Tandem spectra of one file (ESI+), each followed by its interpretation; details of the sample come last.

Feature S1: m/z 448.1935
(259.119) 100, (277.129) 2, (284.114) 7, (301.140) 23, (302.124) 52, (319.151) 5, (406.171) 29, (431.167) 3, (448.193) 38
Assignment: [M+H]+ of C19H25N7O6; best candidate, uncertain: NC1=NC2NCC(CNc3ccc(C(=O)NC(CCC(=O)O)C(=O)O)cc3)NC2C(=O)N1. Class: Carboxylic acids and derivatives. Estimated probability 0.60. RT 3.4 min.
Peaks:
  259.119 C13H15N4O2+
  284.114 C14H14N5O2+
  301.140 C14H17N6O2+
  302.124 C14H16N5O3+
  319.151 C14H19N6O3+
  406.171 C18H24N5O6+ (loss of CH2N2)
  448.193 C19H26N7O6+ precursor
Candidates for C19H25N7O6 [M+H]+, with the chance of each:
  NC1=NC2NCC(CNc3ccc(C(=O)NC(CCC(=O)O)C(=O)O)cc3)NC2C(=O)N1: 60%
  none of these: 40%

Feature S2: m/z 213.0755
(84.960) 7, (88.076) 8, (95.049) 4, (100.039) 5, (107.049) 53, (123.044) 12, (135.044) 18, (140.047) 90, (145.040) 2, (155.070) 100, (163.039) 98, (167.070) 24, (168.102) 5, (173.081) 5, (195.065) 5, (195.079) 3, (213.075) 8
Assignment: Tentatively Danielone, COc1cc(C(=O)CO)cc(OC)c1O or a related isomer (C10H12O5, [M+H]+). Class: Organooxygen compounds. Estimated probability 0.53. RT 3.4 min.
Peaks:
  95.049 C6H7O+
  107.049 C7H7O+
  123.044 C7H7O2+ (loss of C3H6O3)
  135.044 C8H7O2+ (loss of C2H6O3)
  140.047 C7H8O3+•
  155.070 C8H11O3+ (loss of C2H2O2)
  163.039 C9H7O3+ (loss of CH6O2)
  167.070 C9H11O3+ (loss of CH2O2)
  195.065 C10H11O4+ (loss of H2O)
  213.075 C10H13O5+ precursor
Candidates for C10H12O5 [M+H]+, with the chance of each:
  Danielone, COc1cc(C(=O)CO)cc(OC)c1O: 44%
  none of these: 56%

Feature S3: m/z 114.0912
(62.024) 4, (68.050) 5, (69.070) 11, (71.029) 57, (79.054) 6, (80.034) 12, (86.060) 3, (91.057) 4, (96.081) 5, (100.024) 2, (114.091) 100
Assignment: The ion is C6H12NO+. RT 3.4 min.

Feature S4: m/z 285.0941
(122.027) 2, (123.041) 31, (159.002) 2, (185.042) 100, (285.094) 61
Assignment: Ion formula probably C11H18NaO7+. Estimated probability 0.76. RT 3.4 min.
Peaks:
  123.041 C5H8NaO2+
  185.042 C6H10NaO5+
  285.094 C11H18NaO7+ precursor

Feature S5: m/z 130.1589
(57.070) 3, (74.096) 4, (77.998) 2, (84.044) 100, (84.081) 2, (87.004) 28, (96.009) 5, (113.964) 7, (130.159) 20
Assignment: The ion is C8H20N+. Much of the strong signal is not assigned to this ion. RT 3.5 min.

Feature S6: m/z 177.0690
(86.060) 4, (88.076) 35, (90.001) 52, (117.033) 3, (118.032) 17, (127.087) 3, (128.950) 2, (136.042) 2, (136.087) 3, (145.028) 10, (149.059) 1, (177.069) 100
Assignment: Ion C6H13N2O2S+, likely [M+H]+ of C6H12N2O2S; structure open. Class: Oxazinanes. Estimated probability 0.70. RT 3.5 min.
Peaks:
  86.060 C4H8NO+ (loss of C2H5NOS)
  88.076 C4H10NO+ (loss of C2H3NOS)
  90.001 C2H4NOS+ (loss of C4H9NO)
  118.032 C4H8NOS+ (loss of C2H5NO)
  127.087 C6H11N2O+ (loss of H2OS)
  136.042 C4H10NO2S+ (loss of C2H3N)
  177.069 C6H13N2O2S+ precursor

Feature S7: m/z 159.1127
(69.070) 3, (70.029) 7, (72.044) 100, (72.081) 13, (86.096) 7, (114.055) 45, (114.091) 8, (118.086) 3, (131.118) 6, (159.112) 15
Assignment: [M+H]+ of C7H14N2O2; best candidate, uncertain: N,N-dimethylmorpholine-4-carboxamide, CN(C)C(=O)N1CCOCC1. Class: Oxazinanes. Estimated probability 0.61. RT 3.5 min.
Peaks:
  70.029 C3H4NO+ (loss of C4H11NO)
  72.044 C3H6NO+ (loss of C4H9NO)
  72.081 C4H10N+ (loss of C3H5NO2)
  86.096 C5H12N+ (loss of C2H3NO2)
  114.055 C5H8NO2+ (loss of C2H7N)
  114.091 C6H12NO+ (loss of CH3NO)
  131.118 C6H15N2O+ (loss of CO)
  159.112 C7H15N2O2+ precursor
Candidates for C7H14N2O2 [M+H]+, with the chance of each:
  N,N-dimethylmorpholine-4-carboxamide, CN(C)C(=O)N1CCOCC1: 61%
  none of these: 39%

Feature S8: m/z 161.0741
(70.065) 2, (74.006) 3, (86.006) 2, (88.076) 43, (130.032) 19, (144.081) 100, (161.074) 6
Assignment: The ion is C6H13N2OS+. Much of the strong signal is not assigned to this ion. RT 3.5 min.

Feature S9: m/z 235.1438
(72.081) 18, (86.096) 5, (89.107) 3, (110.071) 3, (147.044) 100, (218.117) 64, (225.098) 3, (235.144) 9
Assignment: Likely Coumaroyl putrescin, NCCCCNC(=O)C=Cc1ccc(O)cc1 (C13H18N2O2, [M+H]+). Class: Cinnamic acids and derivatives. Estimated probability 0.88. RT 3.5 min.
Peaks:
  72.081 C4H10N+
  86.096 C5H12N+
  147.044 C9H7O2+ coumaroyl acylium
  218.117 C13H16NO2+ (loss of NH3)
  235.144 C13H19N2O2+ precursor
Candidates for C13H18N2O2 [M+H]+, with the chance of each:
  Coumaroyl putrescin, NCCCCNC(=O)C=Cc1ccc(O)cc1: 88%
  none of these: 12%

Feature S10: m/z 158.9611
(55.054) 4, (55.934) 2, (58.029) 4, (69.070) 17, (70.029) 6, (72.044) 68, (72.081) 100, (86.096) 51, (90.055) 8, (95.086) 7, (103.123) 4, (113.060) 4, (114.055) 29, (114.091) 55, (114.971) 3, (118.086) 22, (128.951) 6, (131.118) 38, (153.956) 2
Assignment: Likely iron adduct ion: FeC3H5NO3+. A better scan would help confirm this. Estimated probability 0.95. RT 3.6 min.

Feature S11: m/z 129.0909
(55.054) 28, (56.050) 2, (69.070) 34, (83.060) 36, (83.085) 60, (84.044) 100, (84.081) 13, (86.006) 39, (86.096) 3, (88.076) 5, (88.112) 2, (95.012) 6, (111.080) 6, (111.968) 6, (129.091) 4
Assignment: Losses from the precursor: CH2O2 to 83.085, C2H4O2 to 69.070. Fragments with one fitting formula: 111.080 C7H11O+, 88.076 C4H10NO+, 84.081 C5H10N+, 84.044 C4H6NO+, 83.085 C6H11+, 83.060 C4H7N2+, 69.070 C5H9+, 55.054 C4H7+. Possible markers: 84.044 (glutamate or glutamine fragment). Formula: undetermined. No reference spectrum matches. RT 3.6 min.

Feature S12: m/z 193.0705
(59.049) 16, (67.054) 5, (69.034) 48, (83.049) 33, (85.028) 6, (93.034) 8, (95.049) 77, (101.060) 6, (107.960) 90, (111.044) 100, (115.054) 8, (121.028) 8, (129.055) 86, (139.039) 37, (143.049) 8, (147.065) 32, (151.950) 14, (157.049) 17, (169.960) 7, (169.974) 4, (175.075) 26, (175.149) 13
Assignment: Likely Quinic acid, O=C(O)C1(O)CC(O)C(O)C(O)C1 or a close isomer (C7H12O6, [M+H]+). Class: Organooxygen compounds. Estimated probability 0.72. RT 3.7 min.
Peaks:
  59.049 C3H7O+
  67.054 C5H7+
  69.034 C4H5O+
  83.049 C5H7O+
  85.028 C4H5O2+
  93.034 C6H5O+
  95.049 C6H7O+ (loss of CH6O5)
  101.060 C5H9O2+ (loss of C2H4O4)
  111.044 C6H7O2+ (loss of CH6O4)
  121.028 C7H5O2+ (loss of H8O4)
  129.055 C6H9O3+ (loss of CH2O2 + H2O)
  139.039 C7H7O3+ (loss of 3 H2O)
  147.065 C6H11O4+ (loss of CH2O2)
  157.049 C7H9O4+ (loss of 2 H2O)
Candidates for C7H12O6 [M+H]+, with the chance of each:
  Quinic acid, O=C(O)C1(O)CC(O)C(O)C(O)C1: 36%
  none of these: 64%

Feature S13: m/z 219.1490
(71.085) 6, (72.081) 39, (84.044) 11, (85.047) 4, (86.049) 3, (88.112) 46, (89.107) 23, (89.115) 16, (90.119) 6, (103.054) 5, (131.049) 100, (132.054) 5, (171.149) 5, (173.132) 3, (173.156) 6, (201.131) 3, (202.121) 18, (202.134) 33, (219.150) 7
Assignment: [M+H]+ of C13H18N2O; best candidate, uncertain: Cinnamoyl putrescin, NCCCCNC(=O)C=Cc1ccccc1. Estimated probability 0.65. RT 3.7 min.
Peaks:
  71.085 C5H11+
  72.081 C4H10N+
  84.044 C4H6NO+
  88.112 C5H14N+
  89.107 C4H13N2+
  103.054 C8H7+
  131.049 C9H7O+ (loss of C4H12N2)
  219.150 C13H19N2O+ precursor
Candidates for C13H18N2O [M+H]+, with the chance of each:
  Cinnamoyl putrescin, NCCCCNC(=O)C=Cc1ccccc1: 65%
  none of these: 35%

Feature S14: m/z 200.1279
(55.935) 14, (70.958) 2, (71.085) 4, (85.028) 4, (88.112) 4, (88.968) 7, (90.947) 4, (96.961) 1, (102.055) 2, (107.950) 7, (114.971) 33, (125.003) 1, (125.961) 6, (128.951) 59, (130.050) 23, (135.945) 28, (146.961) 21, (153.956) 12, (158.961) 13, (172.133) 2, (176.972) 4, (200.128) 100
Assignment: Ion formula probably C10H18NO3+. Much of the strong signal is not assigned to this ion. RT 3.7 min.

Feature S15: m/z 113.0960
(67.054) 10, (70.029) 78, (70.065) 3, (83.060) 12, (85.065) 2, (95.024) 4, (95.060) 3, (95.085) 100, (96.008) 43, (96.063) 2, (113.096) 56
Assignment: Ion C7H13O+, likely [M+H]+ of C7H12O; structure open. RT 3.7 min.

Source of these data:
Species: Nicotiana benthamiana
MS platform: Q Exactive
Genotype: transient expression of PmSPS1 and CYP719A26
Title: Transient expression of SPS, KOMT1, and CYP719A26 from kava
Keywords: PmCYP719A26, kava
